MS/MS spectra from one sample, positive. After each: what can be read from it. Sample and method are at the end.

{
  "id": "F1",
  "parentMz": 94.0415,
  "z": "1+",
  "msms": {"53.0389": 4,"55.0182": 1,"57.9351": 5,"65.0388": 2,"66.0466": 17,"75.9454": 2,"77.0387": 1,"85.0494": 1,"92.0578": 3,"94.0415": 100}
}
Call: Mass differences fit CO to 66.0466. Fragments with one fitting formula: 77.0387 C6H5+, 65.0388 C5H5+, 55.0182 C3H3O+, 53.0389 C4H5+. RT = 1.3 min

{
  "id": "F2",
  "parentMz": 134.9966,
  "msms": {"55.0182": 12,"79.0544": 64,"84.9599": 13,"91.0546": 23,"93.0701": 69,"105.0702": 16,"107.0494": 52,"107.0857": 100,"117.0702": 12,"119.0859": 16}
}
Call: Fragments with one fitting formula: 55.0182 C3H3O+. RT = 1.3 min

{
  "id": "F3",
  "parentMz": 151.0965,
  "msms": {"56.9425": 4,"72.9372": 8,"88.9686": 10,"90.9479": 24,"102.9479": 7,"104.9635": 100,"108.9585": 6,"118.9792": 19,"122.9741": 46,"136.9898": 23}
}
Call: Ion C6H15O4+, likely [M+H]+ of C6H14O4; structure open. Much of the strong signal is not assigned to this ion. RT = 1.3 min

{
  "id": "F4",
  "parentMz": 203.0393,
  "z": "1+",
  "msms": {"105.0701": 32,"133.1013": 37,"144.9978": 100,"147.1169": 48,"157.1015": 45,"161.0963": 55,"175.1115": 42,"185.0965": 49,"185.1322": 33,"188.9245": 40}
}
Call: Fragments with one fitting formula: 105.0701 C8H9+. RT = 1.3 min

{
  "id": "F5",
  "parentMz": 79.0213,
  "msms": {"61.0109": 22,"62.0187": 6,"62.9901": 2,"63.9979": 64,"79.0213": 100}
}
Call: C2H6OS, seen as [M+H]+; assigned to Dimethyl sulfoxide, C[S+](C)[O-]. RT = 1.3 min.
Fragment ions: m/z 61.0109 C2H5S+; m/z 79.0213 C2H7OS+ (precursor)
Structure candidates for C2H6OS [M+H]+, most likely first: Dimethyl sulfoxide, C[S+](C)[O-] 90%; something else 10%

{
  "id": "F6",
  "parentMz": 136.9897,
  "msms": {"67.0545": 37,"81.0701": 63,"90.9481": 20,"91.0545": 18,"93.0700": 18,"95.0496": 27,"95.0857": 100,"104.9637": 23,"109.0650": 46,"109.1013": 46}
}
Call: Mass differences fit CH4O to 104.9637, C2H6O to 90.9481. RT = 1.3 min

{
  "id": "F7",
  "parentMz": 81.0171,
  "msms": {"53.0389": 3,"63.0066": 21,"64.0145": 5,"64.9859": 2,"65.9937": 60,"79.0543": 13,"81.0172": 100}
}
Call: Mass differences fit H2O to 63.0066. RT = 1.4 min

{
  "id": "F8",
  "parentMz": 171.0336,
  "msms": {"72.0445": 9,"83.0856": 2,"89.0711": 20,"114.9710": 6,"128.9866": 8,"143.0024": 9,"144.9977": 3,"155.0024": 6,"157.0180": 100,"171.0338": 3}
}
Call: Reads as calcium adduct ion (CaC7H10NNa+). RT = 1.4 min

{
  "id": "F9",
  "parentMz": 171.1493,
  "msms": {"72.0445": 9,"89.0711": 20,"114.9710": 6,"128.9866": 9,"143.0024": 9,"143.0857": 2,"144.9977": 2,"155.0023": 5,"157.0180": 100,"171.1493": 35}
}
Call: Best ion formula, uncertain: C9H19N2O+. Much of the strong signal is not assigned to this ion. RT = 1.4 min

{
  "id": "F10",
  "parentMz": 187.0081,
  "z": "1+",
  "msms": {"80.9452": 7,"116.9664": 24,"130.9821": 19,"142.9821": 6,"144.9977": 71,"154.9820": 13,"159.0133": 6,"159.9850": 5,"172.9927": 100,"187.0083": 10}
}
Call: Mass differences fit CH4O to 154.9820, C2H2O to 144.9977. RT = 1.4 min

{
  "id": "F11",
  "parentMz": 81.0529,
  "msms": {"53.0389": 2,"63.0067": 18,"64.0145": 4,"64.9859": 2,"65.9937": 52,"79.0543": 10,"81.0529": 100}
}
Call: Best ion formula, uncertain: C5H6N+. What was isolated is the M+1 isotope of that ion. RT = 1.4 min

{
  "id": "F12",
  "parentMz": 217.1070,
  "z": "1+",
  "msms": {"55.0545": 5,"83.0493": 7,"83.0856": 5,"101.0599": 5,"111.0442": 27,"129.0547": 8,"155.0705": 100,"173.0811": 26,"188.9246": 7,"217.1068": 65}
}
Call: Tentatively Lactone G (AA-DEG), O=C1CCCCC(=O)OCCOCCO1 or a related isomer (C10H16O5, [M+H]+). RT = 1.4 min.
Fragment ions: m/z 55.0545 C4H7+; m/z 83.0493 C5H7O+; m/z 83.0856 C6H11+; m/z 101.0599 C5H9O2+; m/z 111.0442 C6H7O2+; m/z 129.0547 C6H9O3+; m/z 155.0705 C8H11O3+; m/z 173.0811 C8H13O4+; m/z 217.1068 C10H17O5+ (precursor)
Structure candidates for C10H16O5 [M+H]+, most likely first: Lactone G (AA-DEG), O=C1CCCCC(=O)OCCOCCO1 46%; something else 54%

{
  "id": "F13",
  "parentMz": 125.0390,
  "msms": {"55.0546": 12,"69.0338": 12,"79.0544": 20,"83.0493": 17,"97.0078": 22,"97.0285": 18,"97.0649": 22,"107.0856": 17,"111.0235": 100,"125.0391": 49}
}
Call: Reads as aluminium adduct ion (AlC2H10O4+). A better scan would help confirm this. RT = 1.4 min

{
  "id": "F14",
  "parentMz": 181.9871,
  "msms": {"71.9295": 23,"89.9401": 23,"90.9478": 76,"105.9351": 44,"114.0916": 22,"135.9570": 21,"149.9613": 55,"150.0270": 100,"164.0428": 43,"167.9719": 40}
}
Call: Likely inorganic or metal-containing ion. RT = 1.4 min

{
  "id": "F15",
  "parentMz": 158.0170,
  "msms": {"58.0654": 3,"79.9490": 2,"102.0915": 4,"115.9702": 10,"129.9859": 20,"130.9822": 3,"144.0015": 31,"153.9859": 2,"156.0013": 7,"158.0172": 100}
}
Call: Likely metal adduct ion. RT = 1.4 min

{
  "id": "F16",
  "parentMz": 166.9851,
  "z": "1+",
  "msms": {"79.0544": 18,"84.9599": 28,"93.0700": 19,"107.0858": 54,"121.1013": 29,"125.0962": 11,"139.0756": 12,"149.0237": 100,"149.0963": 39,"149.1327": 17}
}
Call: Likely inorganic or metal-containing ion. A better scan would help confirm this. RT = 1.4 min

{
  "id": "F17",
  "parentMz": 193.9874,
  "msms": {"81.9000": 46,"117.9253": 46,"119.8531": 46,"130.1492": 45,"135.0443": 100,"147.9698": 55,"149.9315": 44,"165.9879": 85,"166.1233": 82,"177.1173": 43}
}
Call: Likely inorganic or metal-containing ion. RT = 1.4 min

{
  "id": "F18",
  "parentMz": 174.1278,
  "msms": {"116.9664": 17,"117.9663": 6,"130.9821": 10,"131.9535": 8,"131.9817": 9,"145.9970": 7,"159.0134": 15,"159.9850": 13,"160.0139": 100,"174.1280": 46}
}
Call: Best ion formula, uncertain: C12H16N+. This ion alone may not settle the call. Much of the strong signal is not assigned to this ion. RT = 1.4 min

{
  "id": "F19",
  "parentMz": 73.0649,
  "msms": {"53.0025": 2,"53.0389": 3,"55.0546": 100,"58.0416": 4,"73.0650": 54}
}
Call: Ion C4H9O+, likely [M+H]+ of C4H8O; structure open. RT = 1.5 min.
Fragment ions: m/z 55.0546 C4H7+; m/z 73.0650 C4H9O+ (precursor)
Structure candidates for C4H8O [M+H]+, most likely first: Butanone, CCC(C)=O 47%; 2-methylpropanal, CC(C)C=O 11%; something else 42%

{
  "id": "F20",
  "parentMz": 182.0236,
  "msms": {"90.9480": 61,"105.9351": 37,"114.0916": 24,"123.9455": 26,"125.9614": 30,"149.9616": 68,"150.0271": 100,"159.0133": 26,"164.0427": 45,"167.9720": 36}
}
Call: Reads as iron adduct ion (FeC4H14O4+). RT = 1.5 min

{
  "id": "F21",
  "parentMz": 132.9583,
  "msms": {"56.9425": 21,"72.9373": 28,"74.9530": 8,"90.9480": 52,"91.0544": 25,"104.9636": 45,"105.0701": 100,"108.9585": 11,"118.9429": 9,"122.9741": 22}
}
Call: Likely inorganic or metal-containing ion. RT = 1.5 min

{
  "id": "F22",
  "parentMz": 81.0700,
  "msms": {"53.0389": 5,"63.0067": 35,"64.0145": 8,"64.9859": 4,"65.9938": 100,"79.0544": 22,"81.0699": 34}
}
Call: Composition C6H9+; not identified further. May be an in-source fragment. RT = 1.5 min

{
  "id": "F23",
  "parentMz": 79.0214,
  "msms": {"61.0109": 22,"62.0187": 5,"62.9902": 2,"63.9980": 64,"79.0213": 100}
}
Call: C2H6OS, seen as [M+H]+; assigned to Dimethyl sulfoxide, C[S+](C)[O-]. RT = 1.5 min.
Fragment ions: m/z 61.0109 C2H5S+; m/z 79.0213 C2H7OS+ (precursor)
Structure candidates for C2H6OS [M+H]+, most likely first: Dimethyl sulfoxide, C[S+](C)[O-] 90%; something else 10%

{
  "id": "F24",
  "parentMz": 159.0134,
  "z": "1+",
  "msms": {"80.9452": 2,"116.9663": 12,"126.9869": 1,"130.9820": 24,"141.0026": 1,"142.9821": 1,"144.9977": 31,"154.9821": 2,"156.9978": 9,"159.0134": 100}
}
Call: Likely inorganic or metal-containing ion. A better scan would help confirm this. RT = 1.5 min

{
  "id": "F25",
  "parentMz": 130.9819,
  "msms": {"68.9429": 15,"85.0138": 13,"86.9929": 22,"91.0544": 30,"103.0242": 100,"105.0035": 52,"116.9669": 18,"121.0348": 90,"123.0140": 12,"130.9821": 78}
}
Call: Mass differences fit CO2 to 86.9929. RT = 1.5 min

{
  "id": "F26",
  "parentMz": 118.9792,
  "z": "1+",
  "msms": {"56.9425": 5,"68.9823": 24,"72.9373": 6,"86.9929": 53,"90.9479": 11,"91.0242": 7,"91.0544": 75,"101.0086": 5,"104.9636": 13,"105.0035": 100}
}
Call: Reads as iron adduct ion (FeC2H7O2+). A better scan would help confirm this. RT = 1.5 min

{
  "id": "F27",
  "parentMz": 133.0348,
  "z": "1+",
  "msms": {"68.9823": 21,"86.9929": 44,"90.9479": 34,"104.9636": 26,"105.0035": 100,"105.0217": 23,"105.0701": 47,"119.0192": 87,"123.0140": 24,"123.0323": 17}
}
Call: Reads as magnesium adduct ion (MgC3H9O4+). RT = 1.5 min

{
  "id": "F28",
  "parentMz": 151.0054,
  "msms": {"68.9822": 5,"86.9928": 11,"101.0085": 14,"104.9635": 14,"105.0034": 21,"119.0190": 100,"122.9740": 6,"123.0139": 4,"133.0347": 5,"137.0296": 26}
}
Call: Likely inorganic or metal-containing ion. A better scan would help confirm this. RT = 1.5 min

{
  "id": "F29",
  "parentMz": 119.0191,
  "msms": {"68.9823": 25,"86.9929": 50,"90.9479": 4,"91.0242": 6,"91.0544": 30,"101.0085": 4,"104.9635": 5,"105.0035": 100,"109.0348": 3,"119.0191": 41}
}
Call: Reads as magnesium adduct ion (MgC2H7O4+). RT = 1.5 min

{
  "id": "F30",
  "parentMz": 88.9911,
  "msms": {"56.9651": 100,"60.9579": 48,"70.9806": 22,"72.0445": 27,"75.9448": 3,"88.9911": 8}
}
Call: Likely inorganic or metal-containing ion. RT = 1.5 min

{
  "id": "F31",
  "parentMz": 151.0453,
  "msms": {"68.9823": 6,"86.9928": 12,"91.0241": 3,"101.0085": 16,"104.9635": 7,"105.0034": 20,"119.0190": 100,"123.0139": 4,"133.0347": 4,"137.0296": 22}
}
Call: Mass differences fit CH4O to 119.0190, C2H6O to 105.0034. RT = 1.5 min

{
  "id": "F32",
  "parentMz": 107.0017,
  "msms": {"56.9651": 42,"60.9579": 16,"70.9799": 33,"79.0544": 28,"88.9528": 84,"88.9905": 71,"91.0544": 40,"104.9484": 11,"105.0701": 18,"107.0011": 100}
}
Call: Likely inorganic or metal-containing ion. A better scan would help confirm this. RT = 1.5 min

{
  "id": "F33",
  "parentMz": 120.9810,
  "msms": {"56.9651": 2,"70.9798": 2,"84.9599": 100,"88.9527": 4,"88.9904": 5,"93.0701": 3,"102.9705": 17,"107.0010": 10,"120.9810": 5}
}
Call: Likely inorganic or metal-containing ion. A better scan would help confirm this. RT = 1.6 min

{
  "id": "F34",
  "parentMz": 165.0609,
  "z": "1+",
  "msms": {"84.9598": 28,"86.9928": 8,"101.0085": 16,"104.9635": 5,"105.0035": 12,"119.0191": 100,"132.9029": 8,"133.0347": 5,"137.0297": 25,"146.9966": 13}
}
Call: Reads as magnesium adduct ion (MgC4H13O5+). A better scan would help confirm this. RT = 1.6 min

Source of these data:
Instrument: Q Exactive HF
Preparation in this study: 1 L river water, solid-phase extraction on HLB disks, eluted with organic solvents, dried and resuspended in acetonitrile/water 10:90. LC-HRMS on Q Exactive HF, positive mode.
Sample: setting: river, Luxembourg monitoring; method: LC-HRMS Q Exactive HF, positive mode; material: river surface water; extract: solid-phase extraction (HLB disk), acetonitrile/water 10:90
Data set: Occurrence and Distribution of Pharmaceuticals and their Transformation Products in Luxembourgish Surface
